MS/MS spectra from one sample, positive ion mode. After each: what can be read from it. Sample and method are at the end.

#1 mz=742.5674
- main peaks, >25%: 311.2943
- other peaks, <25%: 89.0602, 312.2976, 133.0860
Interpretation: Fragments with one fitting formula: 89.0602 C4H9O2+. Retention time: 8.3 min.

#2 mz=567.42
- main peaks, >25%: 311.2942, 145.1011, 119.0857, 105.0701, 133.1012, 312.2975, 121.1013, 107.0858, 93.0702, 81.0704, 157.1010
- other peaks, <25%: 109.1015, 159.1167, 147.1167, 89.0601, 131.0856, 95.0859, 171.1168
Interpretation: Fragments with one fitting formula: 171.1168 C13H15+, 159.1167 C12H15+, 157.1010 C12H13+, 131.0856 C10H11+, 119.0857 C9H11+, 109.1015 C8H13+, 107.0858 C8H11+, 105.0701 C8H9+, 95.0859 C7H11+, 93.0702 C7H9+, 89.0601 C4H9O2+, 81.0704 C6H9+. Retention time: 8.4 min.

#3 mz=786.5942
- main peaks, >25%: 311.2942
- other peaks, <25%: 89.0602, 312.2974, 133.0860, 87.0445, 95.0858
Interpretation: Fragments with one fitting formula: 89.0602 C4H9O2+. Retention time: 8.3 min.

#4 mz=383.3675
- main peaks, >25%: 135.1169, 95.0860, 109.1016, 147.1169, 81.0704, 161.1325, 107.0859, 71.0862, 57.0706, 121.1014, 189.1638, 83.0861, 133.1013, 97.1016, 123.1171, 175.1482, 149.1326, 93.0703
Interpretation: Fragments with one fitting formula: 161.1325 C12H17+, 149.1326 C11H17+, 123.1171 C9H15+, 109.1016 C8H13+, 107.0859 C8H11+, 97.1016 C7H13+, 95.0860 C7H11+, 93.0703 C7H9+, 83.0861 C6H11+, 81.0704 C6H9+, 71.0862 C5H11+. Retention time: 8.4 min.

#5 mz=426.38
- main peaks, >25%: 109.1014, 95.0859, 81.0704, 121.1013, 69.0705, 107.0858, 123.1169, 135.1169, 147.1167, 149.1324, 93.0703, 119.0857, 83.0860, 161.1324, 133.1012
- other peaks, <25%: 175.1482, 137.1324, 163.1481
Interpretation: Fragments with one fitting formula: 163.1481 C12H19+, 161.1324 C12H17+, 149.1324 C11H17+, 137.1324 C10H17+, 123.1169 C9H15+, 119.0857 C9H11+, 109.1014 C8H13+, 107.0858 C8H11+, 95.0859 C7H11+, 93.0703 C7H9+, 83.0860 C6H11+, 81.0704 C6H9+, 69.0705 C5H9+. Retention time: 8.2 min.

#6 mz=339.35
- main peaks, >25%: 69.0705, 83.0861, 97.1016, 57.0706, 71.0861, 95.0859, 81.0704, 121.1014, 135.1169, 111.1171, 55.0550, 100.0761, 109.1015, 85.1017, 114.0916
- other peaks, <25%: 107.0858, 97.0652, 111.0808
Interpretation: Fragments with one fitting formula: 114.0916 C6H12NO+, 111.1171 C8H15+, 111.0808 C7H11O+, 109.1015 C8H13+, 107.0858 C8H11+, 100.0761 C5H10NO+, 97.1016 C7H13+, 97.0652 C6H9O+, 95.0859 C7H11+, 85.1017 C6H13+, 83.0861 C6H11+, 81.0704 C6H9+, 71.0861 C5H11+, 69.0705 C5H9+. Retention time: 8.4 min.

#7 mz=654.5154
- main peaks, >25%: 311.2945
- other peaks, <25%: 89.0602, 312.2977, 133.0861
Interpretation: Fragments with one fitting formula: 89.0602 C4H9O2+. Retention time: 8.3 min.

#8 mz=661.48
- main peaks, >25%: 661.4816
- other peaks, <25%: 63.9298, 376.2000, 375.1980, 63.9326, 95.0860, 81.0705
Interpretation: Fragments with one fitting formula: 95.0860 C7H11+, 81.0705 C6H9+. Retention time: 8.3 min.

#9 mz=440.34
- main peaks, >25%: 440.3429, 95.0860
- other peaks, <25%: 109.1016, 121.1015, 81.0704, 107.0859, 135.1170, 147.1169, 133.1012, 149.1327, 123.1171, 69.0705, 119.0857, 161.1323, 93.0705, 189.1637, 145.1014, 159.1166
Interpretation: Fragments with one fitting formula: 161.1323 C12H17+, 159.1166 C12H15+, 149.1327 C11H17+, 123.1171 C9H15+, 119.0857 C9H11+, 109.1016 C8H13+, 107.0859 C8H11+, 95.0860 C7H11+, 93.0705 C7H9+, 81.0704 C6H9+, 69.0705 C5H9+. Retention time: 8.4 min.

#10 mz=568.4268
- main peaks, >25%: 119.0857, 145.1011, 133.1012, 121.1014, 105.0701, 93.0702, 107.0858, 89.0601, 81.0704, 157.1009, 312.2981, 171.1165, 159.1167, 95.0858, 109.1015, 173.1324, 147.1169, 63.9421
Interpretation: Fragments with one fitting formula: 173.1324 C13H17+, 171.1165 C13H15+, 159.1167 C12H15+, 157.1009 C12H13+, 119.0857 C9H11+, 109.1015 C8H13+, 107.0858 C8H11+, 105.0701 C8H9+, 95.0858 C7H11+, 93.0702 C7H9+, 89.0601 C4H9O2+, 81.0704 C6H9+. Retention time: 8.4 min.

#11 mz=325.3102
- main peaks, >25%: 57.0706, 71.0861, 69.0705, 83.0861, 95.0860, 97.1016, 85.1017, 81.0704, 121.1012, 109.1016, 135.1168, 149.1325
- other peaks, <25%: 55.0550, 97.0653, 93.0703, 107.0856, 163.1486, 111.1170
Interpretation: Fragments with one fitting formula: 111.1170 C8H15+, 109.1016 C8H13+, 107.0856 C8H11+, 97.1016 C7H13+, 97.0653 C6H9O+, 95.0860 C7H11+, 93.0703 C7H9+, 85.1017 C6H13+, 83.0861 C6H11+, 81.0704 C6H9+, 71.0861 C5H11+, 69.0705 C5H9+. Retention time: 8.3 min.

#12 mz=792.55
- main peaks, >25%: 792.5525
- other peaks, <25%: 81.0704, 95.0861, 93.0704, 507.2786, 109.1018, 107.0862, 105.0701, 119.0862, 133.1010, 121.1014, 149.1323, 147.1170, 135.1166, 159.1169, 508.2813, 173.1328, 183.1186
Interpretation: Fragments with one fitting formula: 173.1328 C13H17+, 159.1169 C12H15+, 149.1323 C11H17+, 119.0862 C9H11+, 109.1018 C8H13+, 107.0862 C8H11+, 105.0701 C8H9+, 95.0861 C7H11+, 93.0704 C7H9+, 81.0704 C6H9+. Retention time: 8.3 min.

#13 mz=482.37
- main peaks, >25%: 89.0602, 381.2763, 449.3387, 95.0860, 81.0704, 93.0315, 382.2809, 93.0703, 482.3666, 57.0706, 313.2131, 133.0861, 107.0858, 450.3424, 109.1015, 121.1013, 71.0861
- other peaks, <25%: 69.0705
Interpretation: Fragments with one fitting formula: 109.1015 C8H13+, 107.0858 C8H11+, 95.0860 C7H11+, 93.0703 C7H9+, 89.0602 C4H9O2+, 81.0704 C6H9+, 71.0861 C5H11+, 69.0705 C5H9+. Retention time: 8.2 min.

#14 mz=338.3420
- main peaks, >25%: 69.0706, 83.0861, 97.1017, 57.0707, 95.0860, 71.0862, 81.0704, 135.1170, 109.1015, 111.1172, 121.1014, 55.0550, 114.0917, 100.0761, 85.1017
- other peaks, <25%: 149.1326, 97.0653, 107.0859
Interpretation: Fragments with one fitting formula: 114.0917 C6H12NO+, 111.1172 C8H15+, 109.1015 C8H13+, 107.0859 C8H11+, 100.0761 C5H10NO+, 97.1017 C7H13+, 97.0653 C6H9O+, 95.0860 C7H11+, 85.1017 C6H13+, 83.0861 C6H11+, 81.0704 C6H9+, 71.0862 C5H11+. Retention time: 8.4 min.

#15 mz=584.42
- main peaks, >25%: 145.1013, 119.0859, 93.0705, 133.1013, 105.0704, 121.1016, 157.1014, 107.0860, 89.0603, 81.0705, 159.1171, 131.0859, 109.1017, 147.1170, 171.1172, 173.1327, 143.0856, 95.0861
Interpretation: Fragments with one fitting formula: 173.1327 C13H17+, 171.1172 C13H15+, 159.1171 C12H15+, 157.1014 C12H13+, 143.0856 C11H11+, 131.0859 C10H11+, 119.0859 C9H11+, 109.1017 C8H13+, 107.0860 C8H11+, 105.0704 C8H9+, 95.0861 C7H11+, 93.0705 C7H9+, 89.0603 C4H9O2+, 81.0705 C6H9+. Retention time: 8.4 min.

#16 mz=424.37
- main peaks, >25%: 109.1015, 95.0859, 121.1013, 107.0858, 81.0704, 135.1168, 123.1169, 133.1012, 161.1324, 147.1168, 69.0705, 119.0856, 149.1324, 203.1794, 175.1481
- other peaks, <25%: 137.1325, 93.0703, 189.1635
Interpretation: Fragments with one fitting formula: 161.1324 C12H17+, 149.1324 C11H17+, 137.1325 C10H17+, 123.1169 C9H15+, 119.0856 C9H11+, 109.1015 C8H13+, 107.0858 C8H11+, 95.0859 C7H11+, 93.0703 C7H9+, 81.0704 C6H9+, 69.0705 C5H9+. Retention time: 8.4 min.

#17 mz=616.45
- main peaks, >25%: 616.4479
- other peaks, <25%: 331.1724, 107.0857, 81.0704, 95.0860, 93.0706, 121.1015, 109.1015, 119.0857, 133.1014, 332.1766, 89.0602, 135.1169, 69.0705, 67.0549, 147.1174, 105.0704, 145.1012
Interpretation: Fragments with one fitting formula: 119.0857 C9H11+, 109.1015 C8H13+, 107.0857 C8H11+, 105.0704 C8H9+, 95.0860 C7H11+, 89.0602 C4H9O2+, 81.0704 C6H9+, 69.0705 C5H9+. Retention time: 8.4 min.

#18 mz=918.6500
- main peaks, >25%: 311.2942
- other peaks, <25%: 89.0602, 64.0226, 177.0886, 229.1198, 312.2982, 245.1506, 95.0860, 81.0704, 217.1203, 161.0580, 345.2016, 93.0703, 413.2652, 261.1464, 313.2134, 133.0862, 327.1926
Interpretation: Fragments with one fitting formula: 95.0860 C7H11+, 93.0703 C7H9+, 89.0602 C4H9O2+, 81.0704 C6H9+. Retention time: 8.2 min.

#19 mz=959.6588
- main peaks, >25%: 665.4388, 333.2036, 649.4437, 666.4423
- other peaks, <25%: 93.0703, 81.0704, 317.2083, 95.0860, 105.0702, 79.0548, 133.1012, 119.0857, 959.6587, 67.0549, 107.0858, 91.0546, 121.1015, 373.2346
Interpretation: Fragments with one fitting formula: 119.0857 C9H11+, 107.0858 C8H11+, 105.0702 C8H9+, 95.0860 C7H11+, 93.0703 C7H9+, 91.0546 C7H7+, 81.0704 C6H9+, 79.0548 C6H7+, 67.0549 C5H7+. Retention time: 8.4 min.

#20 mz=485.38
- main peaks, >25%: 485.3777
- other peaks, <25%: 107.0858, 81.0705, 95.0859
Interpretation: Ion formula probably C32H51O3+. The selected precursor is its M+2 isotope peak. Estimated probability 0.54. Retention time: 8.3 min.

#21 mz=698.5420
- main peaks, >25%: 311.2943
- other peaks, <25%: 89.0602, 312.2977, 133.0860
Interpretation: Fragments with one fitting formula: 89.0602 C4H9O2+. Retention time: 8.3 min.

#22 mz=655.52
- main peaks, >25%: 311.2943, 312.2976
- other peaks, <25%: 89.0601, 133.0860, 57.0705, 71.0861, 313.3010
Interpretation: Tentatively CCCCCCCCCCCCCCCCCC(=O)OCCOCCOCCOCCOCCOCCOCCOCCO or a related isomer (C34H68O10, [M+NH4]+). The selected precursor is its M+1 isotope peak. Estimated probability 0.58. Retention time: 8.3 min.

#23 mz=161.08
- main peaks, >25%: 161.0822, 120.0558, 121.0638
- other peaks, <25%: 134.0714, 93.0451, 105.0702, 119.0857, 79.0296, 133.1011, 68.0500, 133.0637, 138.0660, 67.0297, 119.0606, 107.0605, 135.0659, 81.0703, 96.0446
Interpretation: Fragments with one fitting formula: 107.0605 C6H7N2+, 96.0446 C5H6NO+, 93.0451 C5H5N2+, 81.0703 C6H9+, 79.0296 C4H3N2+, 68.0500 C4H6N+, 67.0297 C3H3N2+. Retention time: 8.4 min.

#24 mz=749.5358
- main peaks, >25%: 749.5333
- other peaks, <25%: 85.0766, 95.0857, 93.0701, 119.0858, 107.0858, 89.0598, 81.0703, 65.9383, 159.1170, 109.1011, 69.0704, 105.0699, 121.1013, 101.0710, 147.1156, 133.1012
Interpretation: Fragments with one fitting formula: 159.1170 C12H15+, 119.0858 C9H11+, 109.1011 C8H13+, 107.0858 C8H11+, 105.0699 C8H9+, 101.0710 C4H9N2O+, 95.0857 C7H11+, 93.0701 C7H9+, 89.0598 C4H9O2+, 85.0766 C4H9N2+, 81.0703 C6H9+, 69.0704 C5H9+. Retention time: 8.4 min.

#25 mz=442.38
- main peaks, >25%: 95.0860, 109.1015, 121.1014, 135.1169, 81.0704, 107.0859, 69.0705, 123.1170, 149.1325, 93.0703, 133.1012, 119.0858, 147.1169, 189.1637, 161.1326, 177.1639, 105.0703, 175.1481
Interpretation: Fragments with one fitting formula: 161.1326 C12H17+, 149.1325 C11H17+, 123.1170 C9H15+, 119.0858 C9H11+, 109.1015 C8H13+, 107.0859 C8H11+, 105.0703 C8H9+, 95.0860 C7H11+, 93.0703 C7H9+, 81.0704 C6H9+, 69.0705 C5H9+. Retention time: 8.2 min.

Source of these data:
Source: Euphorbiaceae
Mass spectrometer: Q-Exactive Plus
Preparation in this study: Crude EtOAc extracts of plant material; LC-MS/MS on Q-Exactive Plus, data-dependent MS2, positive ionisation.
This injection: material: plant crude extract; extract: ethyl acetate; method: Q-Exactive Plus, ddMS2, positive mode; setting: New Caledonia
Project: New Caledonian Euphorbiaceae part2
Accession: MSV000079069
